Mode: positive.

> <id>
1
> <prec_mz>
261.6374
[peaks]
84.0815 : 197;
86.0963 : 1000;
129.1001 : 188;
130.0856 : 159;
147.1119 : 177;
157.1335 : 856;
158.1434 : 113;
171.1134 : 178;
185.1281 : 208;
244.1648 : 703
No confident match or formula. Retention time: 35 s.

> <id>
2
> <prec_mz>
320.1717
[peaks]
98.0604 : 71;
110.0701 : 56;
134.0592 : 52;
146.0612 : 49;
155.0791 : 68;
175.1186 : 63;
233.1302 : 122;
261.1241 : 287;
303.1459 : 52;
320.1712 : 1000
Neutral losses: NH3 to 303.1459. Ion formula probably C15H22N5O3+. Retention time: 32 s.
Structure candidates, most likely first: N=C(N)NCCCC1NC(=O)C(Cc2ccc(O)cc2)NC1=O as [M+H]+ (26%); Kyotorphin, N=C(N)NCCCC(NC(=O)C(N)Cc1ccc(O)cc1)C(=O)O as [M+H-H2O]+ (4%); not listed (70%)

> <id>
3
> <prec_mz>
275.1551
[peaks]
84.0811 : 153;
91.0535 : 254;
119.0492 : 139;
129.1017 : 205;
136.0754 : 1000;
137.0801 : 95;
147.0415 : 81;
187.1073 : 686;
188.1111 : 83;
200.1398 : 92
Low-mass fragments fit 91.0535 C7H7+, 84.0811 C5H10N+. Often a marker: 91.0535 (benzyl or tropylium), 84.0811 (lysine or pipecolate immonium); isomers are possible. Retention time: 36 s.

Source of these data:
Source given for the study: Homo sapiens
Acquired on: maXis
Strain: Propionibacterium acnes HL036PA3
Method: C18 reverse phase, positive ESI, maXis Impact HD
Medium: brain heart infusion broth
Setting: anaerobic
Extract: SPE, 100% methanol elution
Material: culture supernatant
Title: HMP cultures full set
